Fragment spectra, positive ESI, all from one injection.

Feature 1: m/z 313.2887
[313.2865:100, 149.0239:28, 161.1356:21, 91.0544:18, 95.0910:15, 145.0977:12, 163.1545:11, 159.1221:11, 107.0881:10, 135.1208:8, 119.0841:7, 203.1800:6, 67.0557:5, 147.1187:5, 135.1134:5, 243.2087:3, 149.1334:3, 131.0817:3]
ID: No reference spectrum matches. No confident formula. By mass alone: 149.1334 C11H17+, 91.0544 C7H7+. Possible markers: 91.0544 (benzyl or tropylium). RT = 10.9 min

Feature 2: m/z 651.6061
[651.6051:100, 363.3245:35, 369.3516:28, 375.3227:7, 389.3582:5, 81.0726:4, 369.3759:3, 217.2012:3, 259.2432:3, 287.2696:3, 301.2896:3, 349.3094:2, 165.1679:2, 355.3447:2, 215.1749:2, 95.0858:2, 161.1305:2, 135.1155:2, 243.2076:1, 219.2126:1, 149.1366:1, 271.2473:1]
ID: Tentatively the lipid CE 18:1 (C45H78O2, [M+H]+). A better scan would help confirm this. Confidence 0.54. RT = 11.0 min.
Annotated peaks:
  95.0858 = C7H11+
  259.2432 = C19H31+
  301.2896 = C22H37+
  349.3094 = C23H41O2+
  363.3245 = C24H43O2+
  369.3516 = C27H45+
  651.6051 = C45H79O2+ precursor

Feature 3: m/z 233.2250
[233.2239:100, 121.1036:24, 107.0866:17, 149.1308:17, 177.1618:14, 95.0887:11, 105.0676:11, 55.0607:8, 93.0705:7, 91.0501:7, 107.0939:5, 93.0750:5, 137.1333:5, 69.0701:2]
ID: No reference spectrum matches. No confident formula. By mass alone: 93.0705 C7H9+, 69.0701 C5H9+. RT = 10.9 min

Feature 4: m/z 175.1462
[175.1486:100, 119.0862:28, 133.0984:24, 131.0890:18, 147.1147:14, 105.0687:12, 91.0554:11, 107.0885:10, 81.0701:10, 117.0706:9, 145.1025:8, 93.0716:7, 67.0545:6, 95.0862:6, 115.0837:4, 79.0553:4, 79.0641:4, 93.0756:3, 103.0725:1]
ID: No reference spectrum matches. No confident formula. Mass differences fit C2H4 to 147.1147. By mass alone: 95.0862 C7H11+, 81.0701 C6H9+, 67.0545 C5H7+. RT = 10.9 min

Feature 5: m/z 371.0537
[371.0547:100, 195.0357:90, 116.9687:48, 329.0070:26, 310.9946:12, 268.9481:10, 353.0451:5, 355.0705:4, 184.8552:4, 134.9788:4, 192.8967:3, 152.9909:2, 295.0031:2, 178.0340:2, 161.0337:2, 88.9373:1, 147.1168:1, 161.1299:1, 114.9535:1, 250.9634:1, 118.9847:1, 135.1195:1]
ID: Likely metal adduct ion. Confidence 0.78. RT = 11.3 min

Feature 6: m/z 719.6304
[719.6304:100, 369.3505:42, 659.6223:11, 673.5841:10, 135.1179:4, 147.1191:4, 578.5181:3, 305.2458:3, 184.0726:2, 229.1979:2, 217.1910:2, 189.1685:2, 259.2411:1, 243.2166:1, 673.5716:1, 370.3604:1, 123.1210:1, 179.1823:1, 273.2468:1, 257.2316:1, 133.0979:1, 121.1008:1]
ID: Tentatively CCCCCc1oc(CCCCCCCCCCC(=O)OC2CCC3(C)C(=CCC4C3CCC3(C)C(C(C)CCCC(C)C)CCC43)C2)c(C)c1C or a related isomer (C49H82O3, [M+H]+). A better scan would help confirm this. Confidence 0.51. RT = 10.9 min.
Annotated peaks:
  135.1179 = C10H15+
  369.3505 = C27H45+
  719.6304 = C49H83O3+ precursor
Ranked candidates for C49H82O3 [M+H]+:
  0.15 CCCCCc1oc(CCCCCCCCCCC(=O)OC2CCC3(C)C(=CCC4C3CCC3(C)C(C(C)CCCC(C)C)CCC43)C2)c(C)c1C
  0.11 CCCc1oc(CCCCCCCCCCCCC(=O)OC2CCC3(C)C(=CCC4C3CCC3(C)C(C(C)CCCC(C)C)CCC43)C2)c(C)c1C
  0.74 not listed

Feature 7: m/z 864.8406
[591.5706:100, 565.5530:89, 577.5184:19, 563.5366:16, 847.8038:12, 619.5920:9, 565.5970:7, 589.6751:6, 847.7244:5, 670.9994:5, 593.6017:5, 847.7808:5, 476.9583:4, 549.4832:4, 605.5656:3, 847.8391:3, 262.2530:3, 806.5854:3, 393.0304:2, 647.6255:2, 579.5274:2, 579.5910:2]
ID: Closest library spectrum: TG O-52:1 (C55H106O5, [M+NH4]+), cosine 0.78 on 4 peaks; too weak to name it. No confident formula. RT = 11.2 min

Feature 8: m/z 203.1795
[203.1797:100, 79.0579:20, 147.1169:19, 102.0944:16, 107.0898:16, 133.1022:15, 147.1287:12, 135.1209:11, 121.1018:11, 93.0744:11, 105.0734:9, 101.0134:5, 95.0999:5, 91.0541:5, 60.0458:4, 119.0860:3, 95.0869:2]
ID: The ion is C15H23+. RT = 10.9 min

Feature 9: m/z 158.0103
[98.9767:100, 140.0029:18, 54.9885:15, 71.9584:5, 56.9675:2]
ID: Likely inorganic or metal-containing ion. Confidence 0.80. RT = 13.1 min

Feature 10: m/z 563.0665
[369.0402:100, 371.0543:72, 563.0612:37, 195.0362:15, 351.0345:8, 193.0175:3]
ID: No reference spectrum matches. Candidate ion formulas, none certain: C16H25N2O16P2+ (score 0.37, explains 100%). RT = 13.0 min

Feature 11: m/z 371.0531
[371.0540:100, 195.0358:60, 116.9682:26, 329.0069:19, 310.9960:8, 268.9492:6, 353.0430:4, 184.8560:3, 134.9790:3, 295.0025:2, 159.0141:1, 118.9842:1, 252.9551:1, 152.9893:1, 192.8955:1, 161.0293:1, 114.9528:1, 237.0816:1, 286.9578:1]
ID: Likely metal adduct ion. Confidence 0.78. RT = 12.9 min

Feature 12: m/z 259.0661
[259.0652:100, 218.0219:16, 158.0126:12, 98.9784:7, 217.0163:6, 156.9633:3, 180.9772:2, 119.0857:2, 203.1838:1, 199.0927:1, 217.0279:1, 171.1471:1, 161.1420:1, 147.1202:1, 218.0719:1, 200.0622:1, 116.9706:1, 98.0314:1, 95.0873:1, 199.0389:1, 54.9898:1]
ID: Likely iron adduct ion: FeC13H17NO+. Confidence 0.67. RT = 11.3 min

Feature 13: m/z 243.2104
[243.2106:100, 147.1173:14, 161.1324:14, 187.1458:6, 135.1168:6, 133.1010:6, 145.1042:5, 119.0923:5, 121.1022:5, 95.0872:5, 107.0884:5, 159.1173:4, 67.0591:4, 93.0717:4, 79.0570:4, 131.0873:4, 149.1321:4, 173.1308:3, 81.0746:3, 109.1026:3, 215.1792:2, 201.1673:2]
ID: Tentative composition C18H27+. May be an in-source fragment. Confidence 0.77. RT = 10.9 min.
Annotated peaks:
  121.1022 = C9H13+
  133.1010 = C10H13+
  135.1168 = C10H15+
  147.1173 = C11H15+
  149.1321 = C11H17+
  159.1173 = C12H15+
  161.1324 = C12H17+
  215.1792 = C16H23+
  243.2106 = C18H27+ precursor

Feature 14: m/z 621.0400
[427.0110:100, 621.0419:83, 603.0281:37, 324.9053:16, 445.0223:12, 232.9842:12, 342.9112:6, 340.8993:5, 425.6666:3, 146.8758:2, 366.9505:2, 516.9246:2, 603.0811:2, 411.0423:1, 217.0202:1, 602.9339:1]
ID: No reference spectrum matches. No confident formula. RT = 12.9 min

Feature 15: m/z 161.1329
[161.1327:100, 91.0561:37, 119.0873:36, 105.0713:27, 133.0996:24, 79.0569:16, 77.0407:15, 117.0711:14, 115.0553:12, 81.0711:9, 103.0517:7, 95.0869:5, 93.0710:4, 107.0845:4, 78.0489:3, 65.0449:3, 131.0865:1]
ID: The ion is C12H17+. A better scan would help confirm this. RT = 10.9 min

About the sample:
Source given for the study: Homo sapiens/Rattus norvegicus
Study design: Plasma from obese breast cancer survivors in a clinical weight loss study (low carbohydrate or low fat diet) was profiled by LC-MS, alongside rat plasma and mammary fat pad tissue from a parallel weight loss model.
Method: QTOF positive mode
Study: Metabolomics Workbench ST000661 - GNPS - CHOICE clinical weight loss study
